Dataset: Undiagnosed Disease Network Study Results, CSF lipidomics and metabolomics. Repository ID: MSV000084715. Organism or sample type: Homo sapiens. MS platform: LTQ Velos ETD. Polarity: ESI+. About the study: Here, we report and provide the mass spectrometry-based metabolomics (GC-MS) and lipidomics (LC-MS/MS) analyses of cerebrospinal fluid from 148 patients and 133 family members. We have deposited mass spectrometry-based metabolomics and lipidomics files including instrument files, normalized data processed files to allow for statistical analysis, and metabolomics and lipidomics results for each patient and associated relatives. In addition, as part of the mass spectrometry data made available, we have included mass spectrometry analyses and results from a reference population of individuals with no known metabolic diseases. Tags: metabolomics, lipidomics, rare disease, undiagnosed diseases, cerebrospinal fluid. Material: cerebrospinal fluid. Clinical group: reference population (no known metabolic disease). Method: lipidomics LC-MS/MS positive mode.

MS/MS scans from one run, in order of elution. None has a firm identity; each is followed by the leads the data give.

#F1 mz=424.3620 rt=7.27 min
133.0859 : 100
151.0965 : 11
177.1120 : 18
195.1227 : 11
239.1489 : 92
[M+NH4]+ of C22H46O6; probably Laureth-5, CCCCCCCCCCCCOCCOCCOCCOCCOCCO or a near isomer. Class: Organooxygen compounds.
Possible structures for C22H46O6 [M+NH4]+ (probability): Laureth-5, CCCCCCCCCCCCOCCOCCOCCOCCOCCO, p=44%; CCCCCCCCCCC(C)OCCOCCOCCOCCOCCO, p=17%; CCCCCCCCCC(CC)OCCOCCOCCOCCOCCO, p=4%; CCCCCCCC(CCCC)OCCOCCOCCOCCOCCO, p=3%; not listed, p=32%
Fragment ions: 151.0965 C6H15O4+; 195.1227 C8H19O5+; 239.1489 C10H23O6+

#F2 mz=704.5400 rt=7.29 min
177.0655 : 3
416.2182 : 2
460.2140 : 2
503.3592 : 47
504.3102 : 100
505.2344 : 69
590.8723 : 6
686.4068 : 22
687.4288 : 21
Tentative composition C35H76NO12+. The selected precursor is its M+2 isotope peak.

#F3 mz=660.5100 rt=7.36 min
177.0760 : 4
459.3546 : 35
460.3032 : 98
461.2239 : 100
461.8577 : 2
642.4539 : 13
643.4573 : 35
Tentative composition C33H72NO11+. The selected precursor is its M+2 isotope peak.

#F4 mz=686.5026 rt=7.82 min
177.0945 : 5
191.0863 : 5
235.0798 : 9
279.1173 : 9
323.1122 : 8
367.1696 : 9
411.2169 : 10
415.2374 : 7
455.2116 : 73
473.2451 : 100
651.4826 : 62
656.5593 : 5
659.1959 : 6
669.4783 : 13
Composition C34H72NO12+; not identified further. This scan alone may not settle the call. Much of the strong signal is not assigned to this ion.

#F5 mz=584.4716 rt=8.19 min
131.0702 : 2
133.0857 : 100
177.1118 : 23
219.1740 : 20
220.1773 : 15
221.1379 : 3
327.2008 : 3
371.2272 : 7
C30H66NO9+; most likely C30H62O9 as [M+NH4]+. No structure assigned. Class: Organooxygen compounds.
Possible structures for C30H62O9 [M+NH4]+ (probability): CCCCCCCCCCCCCCOCCOCCOCCOCCOCCOCCOCCOCCO, p=50%; not listed, p=50%
Fragment ions: 133.0857 C6H13O3+; 177.1118 C8H17O4+; 219.1740 C15H23O+; 371.2272 C16H35O9+

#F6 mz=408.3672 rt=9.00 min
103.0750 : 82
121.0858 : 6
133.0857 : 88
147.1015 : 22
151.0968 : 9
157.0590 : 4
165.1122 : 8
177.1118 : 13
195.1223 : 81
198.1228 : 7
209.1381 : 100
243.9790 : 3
Tentative composition C22H50NO5+. Class: Organooxygen compounds.
Possible structures for C22H46O5 [M+NH4]+ (probability): 1-[2-[2-[2-(2-methoxyethoxy)ethoxy]ethoxy]ethoxy]tridecane, CCCCCCCCCCCCCOCCOCCOCCOCCOC, p=30%; 2-[2-[2-(2-tetradecoxyethoxy)ethoxy]ethoxy]ethanol, CCCCCCCCCCCCCCOCCOCCOCCOCCO, p=15%; not listed, p=55%
Fragment ions: 103.0750 C5H11O2+; 121.0858 C5H13O3+; 147.1015 C7H15O3+; 151.0968 C6H15O4+; 165.1122 C7H17O4+; 195.1223 C8H19O5+; 209.1381 C9H21O5+

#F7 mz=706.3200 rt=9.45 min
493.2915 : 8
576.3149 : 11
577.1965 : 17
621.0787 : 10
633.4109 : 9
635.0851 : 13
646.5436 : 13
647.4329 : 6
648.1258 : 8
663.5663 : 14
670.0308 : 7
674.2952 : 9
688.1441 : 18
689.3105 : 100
Ranked ion formulas (unconfirmed): C40H46F2NO8+ (39% of fragment height). Top candidate: [M+H]+ of C40H45F2NO8.

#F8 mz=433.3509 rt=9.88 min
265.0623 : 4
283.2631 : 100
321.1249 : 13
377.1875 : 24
[M+H]+ of C24H48O6; probably 2-[2-[2-(2-hydroxyethoxy)ethoxy]ethoxy]ethyl hexadecanoate, CCCCCCCCCCCCCCCC(=O)OCCOCCOCCOCCO or a near isomer. Class: Fatty Acyls.
Possible structures for C24H48O6 [M+H]+ (probability): 2-[2-[2-(2-hydroxyethoxy)ethoxy]ethoxy]ethyl hexadecanoate, CCCCCCCCCCCCCCCC(=O)OCCOCCOCCOCCO, p=77%; not listed, p=23%
Fragment ions: 283.2631 C18H35O2+

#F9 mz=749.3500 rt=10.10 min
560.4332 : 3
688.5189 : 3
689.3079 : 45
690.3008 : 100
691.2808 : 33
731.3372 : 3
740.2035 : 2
Ranked ion formulas (unconfirmed): C37H53N2O14+ (77% of fragment height).

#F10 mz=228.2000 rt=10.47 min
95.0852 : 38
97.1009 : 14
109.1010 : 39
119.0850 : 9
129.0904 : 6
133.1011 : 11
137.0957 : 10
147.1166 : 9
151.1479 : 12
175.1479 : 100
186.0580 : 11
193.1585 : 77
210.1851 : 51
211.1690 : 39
Unknown.

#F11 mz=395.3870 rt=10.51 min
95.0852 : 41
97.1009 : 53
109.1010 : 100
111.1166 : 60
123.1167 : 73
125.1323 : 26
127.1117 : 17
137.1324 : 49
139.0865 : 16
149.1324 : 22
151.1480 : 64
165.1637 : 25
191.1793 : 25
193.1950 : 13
C26H51O2+; most likely C26H50O2 as [M+H]+. No structure assigned. This scan alone may not settle the call.
Fragment ions: 95.0852 C7H11+; 97.1009 C7H13+; 109.1010 C8H13+; 111.1166 C8H15+; 123.1167 C9H15+; 125.1323 C9H17+; 127.1117 C8H15O+; 137.1324 C10H17+; 149.1324 C11H17+; 151.1480 C11H19+; 165.1637 C12H21+; 191.1793 C14H23+; 193.1950 C14H25+

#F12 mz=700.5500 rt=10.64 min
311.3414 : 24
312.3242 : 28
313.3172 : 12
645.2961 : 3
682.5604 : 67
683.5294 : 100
Tentative composition C36H76NO11+. The selected precursor is its M+2 isotope peak.

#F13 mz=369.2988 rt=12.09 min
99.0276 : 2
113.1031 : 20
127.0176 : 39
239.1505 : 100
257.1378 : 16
Composition C22H41O4+; not identified further. This scan alone may not settle the call. Much of the strong signal is not assigned to this ion.

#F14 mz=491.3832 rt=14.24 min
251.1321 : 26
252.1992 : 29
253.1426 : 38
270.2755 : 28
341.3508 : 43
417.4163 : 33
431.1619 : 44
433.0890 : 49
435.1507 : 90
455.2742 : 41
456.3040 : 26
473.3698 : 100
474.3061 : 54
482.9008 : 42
Losses from the precursor: H2O to 473.3698.

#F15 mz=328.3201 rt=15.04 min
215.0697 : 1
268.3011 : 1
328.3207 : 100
Composition C20H42NO2+; not identified further. This scan alone may not settle the call.
Fragment ions: 268.3011 C18H38N+; 328.3207 C20H42NO2+ (precursor)

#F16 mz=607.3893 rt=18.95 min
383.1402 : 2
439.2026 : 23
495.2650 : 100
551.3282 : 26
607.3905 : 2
C38H56O4P+; most likely C38H55O4P as [M+H]+. No structure assigned. Class: Organic phosphoric acids and derivatives.
Possible structures for C38H55O4P [M+H]+ (probability): CC(C)(C)c1ccc(OP(=O)(Oc2ccc(C(C)(C)C)cc2C(C)(C)C)Oc2ccc(C(C)(C)C)cc2C(C)(C)C)cc1 (in silico), p=16%; (2-tert-butylphenyl) bis(2,4-ditert-butylphenyl) phosphate, CC(C)(C)c1ccc(OP(=O)(Oc2ccccc2C(C)(C)C)Oc2ccc(C(C)(C)C)cc2C(C)(C)C)c(C(C)(C)C)c1, p=4%; not listed, p=80%
Fragment ions: 439.2026 C26H32O4P+; 495.2650 C30H40O4P+; 551.3282 C34H48O4P+; 607.3905 C38H56O4P+ (precursor)

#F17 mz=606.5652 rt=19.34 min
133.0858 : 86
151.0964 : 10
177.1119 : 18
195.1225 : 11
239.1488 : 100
Tentative composition C35H76NO6+.
Possible structures for C35H72O6 [M+NH4]+ (probability): CCCCCCCCCCCCCCCCCCCCCCCCCOCCOCCOCCOCCOCCO (in silico), p=17%; not listed, p=83%
Fragment ions: 151.0964 C6H15O4+; 195.1225 C8H19O5+; 239.1488 C10H23O6+

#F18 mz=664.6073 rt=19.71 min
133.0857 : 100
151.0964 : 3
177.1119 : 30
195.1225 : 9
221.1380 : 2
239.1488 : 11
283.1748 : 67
Tentative composition C38H82NO7+.
Possible structures for C38H78O7 [M+NH4]+ (probability): CCCCCCCCCCCCCCCCCCCCCCCCCCOCCOCCOCCOCCOCCOCCO (in silico), p=19%; not listed, p=81%
Fragment ions: 195.1225 C8H19O5+; 239.1488 C10H23O6+; 283.1748 C12H27O7+

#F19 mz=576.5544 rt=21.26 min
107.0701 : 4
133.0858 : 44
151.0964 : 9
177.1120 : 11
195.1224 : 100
C34H74NO5+; most likely C34H70O5 as [M+NH4]+. No structure assigned.
Possible structures for C34H70O5 [M+NH4]+ (probability): CCCCCCCCCCCCCCCCCCCCCCCCCCOCCOCCOCCOCCO (in silico), p=15%; CCCCCCCCCCCCCOCCOCCOCCOCCOCCCCCCCCCCCCC, p=5%; not listed, p=80%
Fragment ions: 107.0701 C4H11O3+; 151.0964 C6H15O4+; 195.1224 C8H19O5+

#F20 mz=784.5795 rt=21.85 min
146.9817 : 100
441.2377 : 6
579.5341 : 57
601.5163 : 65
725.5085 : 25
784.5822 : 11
Tentative composition C42H84NNaO8P+. Class: Glycerophospholipids.
Fragment ions: 146.9817 C2H5NaO4P+; 441.2377 C21H39NaO6P+; 725.5085 C39H75NaO8P+; 784.5822 C42H84NNaO8P+ (precursor)

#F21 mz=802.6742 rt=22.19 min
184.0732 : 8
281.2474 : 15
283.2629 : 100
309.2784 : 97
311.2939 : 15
Tentative composition C46H92NO9+.
Possible structures for C46H88O9 [M+NH4]+ (probability): CCCCCCCCC=CCCCCCCCC(=O)OCCOCCOCCOCCOCCOCCOC(=O)CCCCCCCCCCCCCCC (in silico), p=19%; not listed, p=81%
Fragment ions: 281.2474 C18H33O2+; 283.2629 C18H35O2+; 309.2784 C20H37O2+; 311.2939 C20H39O2+

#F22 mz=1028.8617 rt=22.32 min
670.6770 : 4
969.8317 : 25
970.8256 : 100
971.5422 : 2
Tentative composition C67H114NO6+. This scan alone may not settle the call.
Fragment ions: 969.8317 C65H109O5+; 970.8256 C64H108NO5+

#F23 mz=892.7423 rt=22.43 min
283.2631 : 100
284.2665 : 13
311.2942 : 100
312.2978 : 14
[M+NH4]+ of C50H98O11; probably CCCCCCCCCCCCCCCCCC(=O)OCCOCCOCCOCCOCCOCCOCCOCCOC(=O)CCCCCCCCCCCCCCC or a near isomer. Class: Glycerolipids.
Possible structures for C50H98O11 [M+NH4]+ (probability): CCCCCCCCCCCCCCCCCC(=O)OCCOCCOCCOCCOCCOCCOCCOCCOC(=O)CCCCCCCCCCCCCCC, p=75%; not listed, p=25%
Fragment ions: 283.2631 C18H35O2+; 311.2942 C20H39O2+

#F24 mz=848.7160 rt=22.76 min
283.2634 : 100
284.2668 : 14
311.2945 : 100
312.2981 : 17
[M+NH4]+ of C48H94O10; probably CCCCCCCCCCCCCCCCCC(=O)OCCOCCOCCOCCOCCOCCOCCOC(=O)CCCCCCCCCCCCCCC or a near isomer. Class: Glycerolipids.
Possible structures for C48H94O10 [M+NH4]+ (probability): CCCCCCCCCCCCCCCCCC(=O)OCCOCCOCCOCCOCCOCCOCCOC(=O)CCCCCCCCCCCCCCC, p=75%; not listed, p=25%
Fragment ions: 283.2634 C18H35O2+; 311.2945 C20H39O2+

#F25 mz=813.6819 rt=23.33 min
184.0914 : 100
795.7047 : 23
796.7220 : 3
Tentative composition C47H94N2O6P+. This scan alone may not settle the call. Much of the strong signal is not assigned to this ion.

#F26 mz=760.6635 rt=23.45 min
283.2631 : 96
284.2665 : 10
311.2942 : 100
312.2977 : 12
[M+NH4]+ of C44H86O8; probably CCCCCCCCCCCCCCCCCC(=O)OCCOCCOCCOCCOCCOC(=O)CCCCCCCCCCCCCCC or a near isomer. Class: Glycerolipids.
Possible structures for C44H86O8 [M+NH4]+ (probability): CCCCCCCCCCCCCCCCCC(=O)OCCOCCOCCOCCOCCOC(=O)CCCCCCCCCCCCCCC, p=78%; not listed, p=22%
Fragment ions: 283.2631 C18H35O2+; 311.2942 C20H39O2+

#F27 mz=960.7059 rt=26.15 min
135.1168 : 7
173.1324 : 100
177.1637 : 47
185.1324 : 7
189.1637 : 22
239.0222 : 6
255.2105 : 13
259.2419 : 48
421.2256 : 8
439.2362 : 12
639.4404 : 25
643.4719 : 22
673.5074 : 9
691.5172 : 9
Tentative composition C63H94NO6+.
Fragment ions: 135.1168 C10H15+; 173.1324 C13H17+; 177.1637 C13H21+; 185.1324 C14H17+; 189.1637 C14H21+; 255.2105 C19H27+; 259.2419 C19H31+; 639.4404 C43H59O4+; 643.4719 C43H63O4+

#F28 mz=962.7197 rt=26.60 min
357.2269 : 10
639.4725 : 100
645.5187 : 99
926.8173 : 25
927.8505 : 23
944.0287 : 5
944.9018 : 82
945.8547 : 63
C63H96NO6+; most likely C63H92O6 as [M+NH4]+. No structure assigned. This scan alone may not settle the call.
Possible structures for C63H92O6 [M+NH4]+ (probability): CC(C)c1ccc2c(c1)CCC1C(C)(C(=O)OCC(COC(=O)C3(C)CCCC4(C)C5CCC(C(C)C)CC5CCC34)OC(=O)C3(C)CCCC4(C)c5ccc(C(C)C)cc5CCC34)CCCC21C (in silico), p=14%; not listed, p=86%
Fragment ions: 357.2269 C19H33O6+; 639.4725 C44H63O3+; 645.5187 C44H69O3+

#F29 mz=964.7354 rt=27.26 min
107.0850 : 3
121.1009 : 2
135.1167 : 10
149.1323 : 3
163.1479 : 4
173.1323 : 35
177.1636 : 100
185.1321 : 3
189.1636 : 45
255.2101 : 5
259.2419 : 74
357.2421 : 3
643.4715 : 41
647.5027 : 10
Tentative composition C63H98NO6+.
Fragment ions: 135.1167 C10H15+; 163.1479 C12H19+; 173.1323 C13H17+; 177.1636 C13H21+; 189.1636 C14H21+; 255.2101 C19H27+; 259.2419 C19H31+; 643.4715 C43H63O4+; 647.5027 C43H67O4+
